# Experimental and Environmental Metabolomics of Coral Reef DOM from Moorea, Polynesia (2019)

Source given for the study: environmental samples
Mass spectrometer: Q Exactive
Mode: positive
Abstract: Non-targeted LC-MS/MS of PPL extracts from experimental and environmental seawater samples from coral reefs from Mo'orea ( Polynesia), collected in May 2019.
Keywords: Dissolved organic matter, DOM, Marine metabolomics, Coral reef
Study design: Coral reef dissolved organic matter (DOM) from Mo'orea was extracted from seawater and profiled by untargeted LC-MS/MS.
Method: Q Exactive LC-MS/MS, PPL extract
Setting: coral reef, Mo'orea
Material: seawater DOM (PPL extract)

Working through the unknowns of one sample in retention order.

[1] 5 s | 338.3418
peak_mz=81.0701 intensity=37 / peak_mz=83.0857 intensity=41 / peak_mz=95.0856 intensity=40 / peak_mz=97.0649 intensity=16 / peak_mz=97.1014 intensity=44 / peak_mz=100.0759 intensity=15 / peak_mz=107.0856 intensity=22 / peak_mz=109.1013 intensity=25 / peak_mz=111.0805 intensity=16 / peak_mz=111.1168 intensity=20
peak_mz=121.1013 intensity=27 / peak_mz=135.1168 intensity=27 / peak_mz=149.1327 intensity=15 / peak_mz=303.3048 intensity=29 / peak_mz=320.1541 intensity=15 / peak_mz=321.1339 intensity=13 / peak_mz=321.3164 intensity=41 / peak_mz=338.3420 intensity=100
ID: Ion C22H44NO+, likely [M+H]+ of C22H43NO; structure open. Class: Fatty Acyls.
Peak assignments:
  m/z 338.3420 C22H44NO+ precursor
  m/z 321.3164 C22H41O+ (loss of NH3)
  m/z 303.3048 C22H39+ (loss of H2O + NH3)
  m/z 149.1327 C11H17+
  m/z 135.1168 C10H15+
  m/z 121.1013 C9H13+
  m/z 111.1168 C8H15+
  m/z 111.0805 C7H11O+
  m/z 109.1013 C8H13+
  m/z 107.0856 C8H11+
  m/z 100.0759 C5H10NO+
  m/z 97.1014 C7H13+
  m/z 97.0649 C6H9O+
  m/z 95.0856 C7H11+
  m/z 83.0857 C6H11+
  m/z 81.0701 C6H9+

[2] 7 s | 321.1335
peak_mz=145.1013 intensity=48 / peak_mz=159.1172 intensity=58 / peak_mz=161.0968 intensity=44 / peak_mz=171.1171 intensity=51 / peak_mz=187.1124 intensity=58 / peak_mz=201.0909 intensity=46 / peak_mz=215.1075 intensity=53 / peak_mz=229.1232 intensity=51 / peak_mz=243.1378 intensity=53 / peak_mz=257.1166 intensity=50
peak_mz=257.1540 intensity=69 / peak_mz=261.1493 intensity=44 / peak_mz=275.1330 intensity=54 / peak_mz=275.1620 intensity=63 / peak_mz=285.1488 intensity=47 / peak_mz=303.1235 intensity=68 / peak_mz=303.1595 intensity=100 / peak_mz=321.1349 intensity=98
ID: Ion C17H21O6+, likely [M+H]+ of C17H20O6; structure open.
Peak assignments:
  m/z 321.1349 C17H21O6+ precursor
  m/z 303.1235 C17H19O5+ (loss of H2O)
  m/z 257.1166 C16H17O3+ (loss of CH2O2 + H2O)
  m/z 243.1378 C16H19O2+ (loss of CH2O4)
  m/z 229.1232 C15H17O2+ (loss of C2H4O4)
  m/z 215.1075 C14H15O2+
  m/z 201.0909 C13H13O2+
  m/z 187.1124 C13H15O+
  m/z 171.1171 C13H15+
  m/z 161.0968 C11H13O+
  m/z 159.1172 C12H15+
  m/z 145.1013 C11H13+

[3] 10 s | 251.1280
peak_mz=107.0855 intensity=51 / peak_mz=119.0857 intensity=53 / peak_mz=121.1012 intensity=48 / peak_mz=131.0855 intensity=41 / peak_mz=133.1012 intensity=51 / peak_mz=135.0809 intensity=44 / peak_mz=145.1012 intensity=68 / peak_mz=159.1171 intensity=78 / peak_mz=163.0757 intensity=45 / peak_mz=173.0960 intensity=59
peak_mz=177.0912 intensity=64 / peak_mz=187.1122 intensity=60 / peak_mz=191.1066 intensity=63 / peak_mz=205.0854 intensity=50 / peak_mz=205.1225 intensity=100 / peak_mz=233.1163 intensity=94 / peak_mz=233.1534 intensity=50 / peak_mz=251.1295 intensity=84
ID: Ion C14H19O4+, likely [M+H]+ of C14H18O4; structure open.
Peak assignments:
  m/z 251.1295 C14H19O4+ precursor
  m/z 205.1225 C13H17O2+ (loss of CH2O2)
  m/z 205.0854 C12H13O3+ (loss of C2H6O)
  m/z 191.1066 C12H15O2+ (loss of C2H4O2)
  m/z 187.1122 C13H15O+ (loss of CH2O2 + H2O)
  m/z 177.0912 C11H13O2+ (loss of C3H6O2)
  m/z 173.0960 C12H13O+ (loss of C2H6O3)
  m/z 163.0757 C10H11O2+ (loss of C4H8O2)
  m/z 159.1171 C12H15+ (loss of C2H4O4)
  m/z 145.1012 C11H13+
  m/z 135.0809 C9H11O+
  m/z 133.1012 C10H13+
  m/z 131.0855 C10H11+
  m/z 121.1012 C9H13+
  m/z 119.0857 C9H11+
  m/z 107.0855 C8H11+

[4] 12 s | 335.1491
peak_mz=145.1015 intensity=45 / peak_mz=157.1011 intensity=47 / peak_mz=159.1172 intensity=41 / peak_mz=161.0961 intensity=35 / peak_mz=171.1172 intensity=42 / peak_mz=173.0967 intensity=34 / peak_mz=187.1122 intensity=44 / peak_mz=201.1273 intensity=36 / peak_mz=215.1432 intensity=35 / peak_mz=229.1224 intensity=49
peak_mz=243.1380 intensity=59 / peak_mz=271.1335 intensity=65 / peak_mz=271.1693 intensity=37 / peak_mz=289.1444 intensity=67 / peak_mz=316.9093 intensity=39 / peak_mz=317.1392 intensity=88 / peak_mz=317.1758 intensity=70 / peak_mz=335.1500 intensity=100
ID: Ion C18H23O6+, likely [M+H]+ of C18H22O6; structure open.
Peak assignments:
  m/z 335.1500 C18H23O6+ precursor
  m/z 317.1392 C18H21O5+ (loss of H2O)
  m/z 289.1444 C17H21O4+ (loss of CH2O2)
  m/z 271.1335 C17H19O3+ (loss of CH2O2 + H2O)
  m/z 243.1380 C16H19O2+ (loss of C2H4O4)
  m/z 229.1224 C15H17O2+
  m/z 215.1432 C15H19O+
  m/z 201.1273 C14H17O+
  m/z 187.1122 C13H15O+
  m/z 173.0967 C12H13O+
  m/z 171.1172 C13H15+
  m/z 161.0961 C11H13O+
  m/z 159.1172 C12H15+
  m/z 157.1011 C12H13+
  m/z 145.1015 C11H13+

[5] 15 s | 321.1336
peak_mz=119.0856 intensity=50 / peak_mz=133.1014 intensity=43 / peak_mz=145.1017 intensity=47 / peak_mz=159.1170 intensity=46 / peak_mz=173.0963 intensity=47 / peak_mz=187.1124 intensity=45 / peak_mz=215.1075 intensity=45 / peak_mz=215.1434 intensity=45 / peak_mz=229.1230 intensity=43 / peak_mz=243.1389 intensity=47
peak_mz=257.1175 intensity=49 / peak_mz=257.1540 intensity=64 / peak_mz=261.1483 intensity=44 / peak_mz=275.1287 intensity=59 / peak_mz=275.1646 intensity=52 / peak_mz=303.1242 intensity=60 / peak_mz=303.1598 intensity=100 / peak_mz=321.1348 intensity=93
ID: Ion C17H21O6+, likely [M+H]+ of C17H20O6; structure open.
Peak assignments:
  m/z 321.1348 C17H21O6+ precursor
  m/z 275.1287 C16H19O4+ (loss of CH2O2)
  m/z 257.1175 C16H17O3+ (loss of CH2O2 + H2O)
  m/z 243.1389 C16H19O2+ (loss of CH2O4)
  m/z 229.1230 C15H17O2+ (loss of C2H4O4)
  m/z 215.1434 C15H19O+
  m/z 215.1075 C14H15O2+
  m/z 187.1124 C13H15O+
  m/z 173.0963 C12H13O+
  m/z 159.1170 C12H15+
  m/z 145.1017 C11H13+
  m/z 133.1014 C10H13+
  m/z 119.0856 C9H11+

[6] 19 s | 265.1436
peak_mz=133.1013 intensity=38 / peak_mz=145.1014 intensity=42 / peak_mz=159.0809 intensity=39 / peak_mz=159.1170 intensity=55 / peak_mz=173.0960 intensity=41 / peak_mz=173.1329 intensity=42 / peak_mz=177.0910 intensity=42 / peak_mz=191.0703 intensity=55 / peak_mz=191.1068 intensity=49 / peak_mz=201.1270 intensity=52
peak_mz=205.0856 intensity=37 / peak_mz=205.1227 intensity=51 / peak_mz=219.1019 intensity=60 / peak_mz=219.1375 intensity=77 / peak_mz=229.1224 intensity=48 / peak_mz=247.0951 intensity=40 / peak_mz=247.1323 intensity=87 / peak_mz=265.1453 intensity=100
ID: [M+H]+ of C15H20O4; a weak lead is CC(C(=O)O)=C1CCC2(C)CCC(=O)C(C)C2C1=O or something close to it.
Peak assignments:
  m/z 265.1453 C15H21O4+ precursor
  m/z 247.1323 C15H19O3+ (loss of H2O)
  m/z 229.1224 C15H17O2+ (loss of 2 H2O)
  m/z 219.1375 C14H19O2+ (loss of CH2O2)
  m/z 219.1019 C13H15O3+ (loss of C2H6O)
  m/z 205.1227 C13H17O2+ (loss of C2H4O2)
  m/z 205.0856 C12H13O3+ (loss of C3H8O)
  m/z 201.1270 C14H17O+ (loss of CH2O2 + H2O)
  m/z 191.1068 C12H15O2+ (loss of C3H6O2)
  m/z 191.0703 C11H11O3+ (loss of C4H10O)
  m/z 177.0910 C11H13O2+ (loss of C4H8O2)
  m/z 173.1329 C13H17+ (loss of C2H4O4)
  m/z 173.0960 C12H13O+ (loss of C3H8O3)
  m/z 159.1170 C12H15+
  m/z 159.0809 C11H11O+
  m/z 145.1014 C11H13+
  m/z 133.1013 C10H13+
Ranked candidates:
  CC(C(=O)O)=C1CCC2(C)CCC(=O)C(C)C2C1=O as [M+H]+: 50%
  artemisinin, CC1CCC2C(C)C(=O)OC3OC4(C)CCC1C32OO4 as [M+H-H2O]+: 9%
  C=C1C2OC(=O)C(C)C2CCC(C)C12CCC(=O)O2 as [M+H]+: 3%
  not listed: 38%

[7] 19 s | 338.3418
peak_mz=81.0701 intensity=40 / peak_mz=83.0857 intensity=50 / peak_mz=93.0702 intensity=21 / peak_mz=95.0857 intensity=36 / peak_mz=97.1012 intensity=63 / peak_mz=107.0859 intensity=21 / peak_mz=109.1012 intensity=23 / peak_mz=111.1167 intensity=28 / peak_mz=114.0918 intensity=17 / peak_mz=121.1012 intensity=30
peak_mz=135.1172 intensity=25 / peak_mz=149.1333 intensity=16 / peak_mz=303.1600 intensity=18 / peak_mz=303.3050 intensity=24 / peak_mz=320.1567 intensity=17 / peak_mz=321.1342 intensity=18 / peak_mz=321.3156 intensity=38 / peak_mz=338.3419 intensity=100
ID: Ion C22H44NO+, likely [M+H]+ of C22H43NO; structure open. Class: Fatty Acyls.
Peak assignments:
  m/z 338.3419 C22H44NO+ precursor
  m/z 321.3156 C22H41O+ (loss of NH3)
  m/z 303.3050 C22H39+ (loss of H2O + NH3)
  m/z 149.1333 C11H17+
  m/z 135.1172 C10H15+
  m/z 121.1012 C9H13+
  m/z 114.0918 C6H12NO+
  m/z 111.1167 C8H15+
  m/z 109.1012 C8H13+
  m/z 107.0859 C8H11+
  m/z 97.1012 C7H13+
  m/z 95.0857 C7H11+
  m/z 93.0702 C7H9+
  m/z 83.0857 C6H11+
  m/z 81.0701 C6H9+

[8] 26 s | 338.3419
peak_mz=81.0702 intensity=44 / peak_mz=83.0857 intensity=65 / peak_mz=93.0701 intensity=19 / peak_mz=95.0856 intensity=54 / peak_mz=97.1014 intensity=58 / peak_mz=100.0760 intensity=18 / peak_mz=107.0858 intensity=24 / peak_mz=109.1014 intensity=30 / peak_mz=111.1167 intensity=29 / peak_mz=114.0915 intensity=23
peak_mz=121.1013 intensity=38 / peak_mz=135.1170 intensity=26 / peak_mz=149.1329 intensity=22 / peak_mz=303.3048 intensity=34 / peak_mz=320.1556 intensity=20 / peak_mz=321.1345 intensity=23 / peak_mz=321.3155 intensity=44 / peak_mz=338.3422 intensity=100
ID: Ion C22H44NO+, likely [M+H]+ of C22H43NO; structure open. Class: Fatty Acyls.
Peak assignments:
  m/z 338.3422 C22H44NO+ precursor
  m/z 321.3155 C22H41O+ (loss of NH3)
  m/z 303.3048 C22H39+ (loss of H2O + NH3)
  m/z 149.1329 C11H17+
  m/z 135.1170 C10H15+
  m/z 121.1013 C9H13+
  m/z 114.0915 C6H12NO+
  m/z 111.1167 C8H15+
  m/z 109.1014 C8H13+
  m/z 107.0858 C8H11+
  m/z 100.0760 C5H10NO+
  m/z 97.1014 C7H13+
  m/z 95.0856 C7H11+
  m/z 93.0701 C7H9+
  m/z 83.0857 C6H11+
  m/z 81.0702 C6H9+

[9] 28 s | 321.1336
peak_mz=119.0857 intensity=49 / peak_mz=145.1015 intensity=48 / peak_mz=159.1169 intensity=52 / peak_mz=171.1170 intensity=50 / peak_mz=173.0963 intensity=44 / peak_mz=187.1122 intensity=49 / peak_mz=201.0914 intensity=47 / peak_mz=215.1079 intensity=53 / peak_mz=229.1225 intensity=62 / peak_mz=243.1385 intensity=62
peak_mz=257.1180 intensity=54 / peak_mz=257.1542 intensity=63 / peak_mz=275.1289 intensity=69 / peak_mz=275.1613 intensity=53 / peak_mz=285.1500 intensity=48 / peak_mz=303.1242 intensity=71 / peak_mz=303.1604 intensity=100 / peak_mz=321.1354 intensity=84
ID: Ion C17H21O6+, likely [M+H]+ of C17H20O6; structure open.
Peak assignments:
  m/z 321.1354 C17H21O6+ precursor
  m/z 275.1289 C16H19O4+ (loss of CH2O2)
  m/z 257.1180 C16H17O3+ (loss of CH2O2 + H2O)
  m/z 243.1385 C16H19O2+ (loss of CH2O4)
  m/z 229.1225 C15H17O2+ (loss of C2H4O4)
  m/z 215.1079 C14H15O2+
  m/z 201.0914 C13H13O2+
  m/z 187.1122 C13H15O+
  m/z 173.0963 C12H13O+
  m/z 171.1170 C13H15+
  m/z 159.1169 C12H15+
  m/z 145.1015 C11H13+
  m/z 119.0857 C9H11+

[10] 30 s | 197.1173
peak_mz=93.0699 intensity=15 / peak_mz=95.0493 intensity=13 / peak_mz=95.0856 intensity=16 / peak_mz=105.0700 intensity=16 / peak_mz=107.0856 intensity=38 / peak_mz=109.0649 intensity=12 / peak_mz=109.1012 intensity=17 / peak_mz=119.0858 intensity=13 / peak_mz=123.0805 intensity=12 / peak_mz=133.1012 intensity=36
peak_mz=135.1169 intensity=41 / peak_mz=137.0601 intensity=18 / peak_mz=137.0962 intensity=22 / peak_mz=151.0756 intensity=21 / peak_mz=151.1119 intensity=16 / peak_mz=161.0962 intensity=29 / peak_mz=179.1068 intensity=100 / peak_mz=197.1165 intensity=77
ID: Likely Loliolide, CC1(C)CC(O)CC2(C)OC(=O)C=C12 or a close isomer (C11H16O3, [M+H]+). Class: Benzofurans.
Peak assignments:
  m/z 197.1165 C11H17O3+ precursor
  m/z 179.1068 C11H15O2+ (loss of H2O)
  m/z 161.0962 C11H13O+ (loss of 2 H2O)
  m/z 151.1119 C10H15O+ (loss of CH2O2)
  m/z 151.0756 C9H11O2+ (loss of C2H6O)
  m/z 137.0962 C9H13O+ (loss of C2H4O2)
  m/z 137.0601 C8H9O2+ (loss of C3H8O)
  m/z 135.1169 C10H15+ (loss of CH2O3)
  m/z 133.1012 C10H13+ (loss of CH2O2 + H2O)
  m/z 123.0805 C8H11O+ (loss of C3H6O2)
  m/z 119.0858 C9H11+ (loss of C2H6O3)
  m/z 109.1012 C8H13+ (loss of C3H4O3)
  m/z 109.0649 C7H9O+ (loss of C4H8O2)
  m/z 107.0856 C8H11+ (loss of C3H6O3)
  m/z 105.0700 C8H9+ (loss of C3H8O3)
  m/z 95.0856 C7H11+
  m/z 95.0493 C6H7O+
  m/z 93.0699 C7H9+
Ranked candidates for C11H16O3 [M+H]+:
  Loliolide, CC1(C)CC(O)CC2(C)OC(=O)C=C12: 41%
  not listed: 59%

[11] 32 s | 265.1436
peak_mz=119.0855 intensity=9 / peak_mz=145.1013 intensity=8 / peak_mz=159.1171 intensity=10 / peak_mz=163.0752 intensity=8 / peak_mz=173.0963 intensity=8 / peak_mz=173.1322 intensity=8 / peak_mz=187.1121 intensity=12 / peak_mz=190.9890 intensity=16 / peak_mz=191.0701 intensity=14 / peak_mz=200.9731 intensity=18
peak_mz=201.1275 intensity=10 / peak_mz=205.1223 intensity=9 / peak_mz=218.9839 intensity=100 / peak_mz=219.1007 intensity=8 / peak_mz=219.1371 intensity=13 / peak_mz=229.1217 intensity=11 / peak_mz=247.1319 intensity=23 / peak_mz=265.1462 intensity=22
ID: Ion C15H21O4+, likely [M+H]+ of C15H20O4; structure open. Some main peaks are unassigned, so the spectrum may be mixed.

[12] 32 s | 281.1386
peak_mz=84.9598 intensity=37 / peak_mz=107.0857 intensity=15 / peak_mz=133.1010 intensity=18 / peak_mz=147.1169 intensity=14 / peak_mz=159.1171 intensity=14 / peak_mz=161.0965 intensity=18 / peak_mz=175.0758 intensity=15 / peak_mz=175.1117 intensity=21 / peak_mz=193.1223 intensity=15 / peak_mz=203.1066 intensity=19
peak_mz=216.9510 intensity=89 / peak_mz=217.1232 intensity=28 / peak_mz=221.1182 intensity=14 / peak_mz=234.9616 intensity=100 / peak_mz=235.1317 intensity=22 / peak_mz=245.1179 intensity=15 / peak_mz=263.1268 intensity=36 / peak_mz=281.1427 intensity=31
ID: Ion C15H21O5+, likely [M+H]+ of C15H20O5; structure open.
Peak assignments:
  m/z 245.1179 C15H17O3+ (loss of 2 H2O)
  m/z 221.1182 C13H17O3+ (loss of C2H4O2)
  m/z 217.1232 C14H17O2+ (loss of CH2O2 + H2O)
  m/z 203.1066 C13H15O2+ (loss of C2H6O3)
  m/z 193.1223 C12H17O2+ (loss of C3H4O3)
  m/z 175.1117 C12H15O+
  m/z 175.0758 C11H11O2+
  m/z 161.0965 C11H13O+
  m/z 159.1171 C12H15+
  m/z 147.1169 C11H15+
  m/z 133.1010 C10H13+
  m/z 107.0857 C8H11+

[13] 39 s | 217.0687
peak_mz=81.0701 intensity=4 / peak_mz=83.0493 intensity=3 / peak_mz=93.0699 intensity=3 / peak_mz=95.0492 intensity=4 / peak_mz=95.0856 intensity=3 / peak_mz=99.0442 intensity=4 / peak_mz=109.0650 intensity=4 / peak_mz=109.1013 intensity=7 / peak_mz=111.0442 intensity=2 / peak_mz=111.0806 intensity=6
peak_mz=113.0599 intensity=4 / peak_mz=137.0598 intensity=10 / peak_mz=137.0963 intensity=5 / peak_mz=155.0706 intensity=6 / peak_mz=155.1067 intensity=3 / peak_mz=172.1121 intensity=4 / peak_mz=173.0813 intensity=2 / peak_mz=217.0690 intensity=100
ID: Ion formula probably C7H14NaO6+. This scan alone may not settle the call.

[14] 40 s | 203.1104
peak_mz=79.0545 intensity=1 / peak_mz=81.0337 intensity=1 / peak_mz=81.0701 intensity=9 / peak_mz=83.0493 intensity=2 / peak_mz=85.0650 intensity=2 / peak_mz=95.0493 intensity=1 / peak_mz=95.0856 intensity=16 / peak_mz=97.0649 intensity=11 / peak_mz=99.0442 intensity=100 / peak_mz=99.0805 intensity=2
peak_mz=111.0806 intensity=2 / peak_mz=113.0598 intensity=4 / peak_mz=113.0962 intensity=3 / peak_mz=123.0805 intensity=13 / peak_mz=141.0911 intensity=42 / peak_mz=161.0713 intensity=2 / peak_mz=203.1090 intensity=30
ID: Ion formula probably C10H19O2S+.
Peak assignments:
  m/z 203.1090 C10H19O2S+ precursor
  m/z 141.0911 C8H13O2+ (loss of C2H6S)
  m/z 123.0805 C8H11O+ (loss of C2H8OS)
  m/z 99.0442 C5H7O2+
  m/z 97.0649 C6H9O+
  m/z 95.0856 C7H11+
  m/z 81.0701 C6H9+

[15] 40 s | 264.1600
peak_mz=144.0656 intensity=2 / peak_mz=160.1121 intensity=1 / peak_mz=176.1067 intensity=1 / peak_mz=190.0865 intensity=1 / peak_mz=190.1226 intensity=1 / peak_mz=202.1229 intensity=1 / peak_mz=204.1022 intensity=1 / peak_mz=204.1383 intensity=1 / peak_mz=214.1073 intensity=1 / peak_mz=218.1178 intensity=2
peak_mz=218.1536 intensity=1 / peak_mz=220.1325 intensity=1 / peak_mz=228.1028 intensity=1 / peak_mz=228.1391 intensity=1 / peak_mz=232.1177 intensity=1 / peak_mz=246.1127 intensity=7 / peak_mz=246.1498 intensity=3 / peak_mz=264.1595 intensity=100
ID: Ion formula C15H22NO3+; adduct and structure open.
Peak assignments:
  m/z 264.1595 C15H22NO3+ precursor
  m/z 246.1498 C15H20NO2+ (loss of H2O)
  m/z 228.1391 C15H18NO+ (loss of 2 H2O)
  m/z 220.1325 C13H18NO2+ (loss of C2H4O)
  m/z 218.1536 C14H20NO+ (loss of CH2O2)
  m/z 218.1178 C13H16NO2+ (loss of C2H6O)
  m/z 204.1383 C13H18NO+ (loss of C2H4O2)
  m/z 204.1022 C12H14NO2+ (loss of C3H8O)
  m/z 202.1229 C13H16NO+ (loss of C2H6O2)
  m/z 190.1226 C12H16NO+ (loss of C3H6O2)
  m/z 190.0865 C11H12NO2+ (loss of C4H10O)
  m/z 176.1067 C11H14NO+ (loss of C4H8O2)
  m/z 160.1121 C11H14N+
  m/z 144.0656 C6H10NO3+
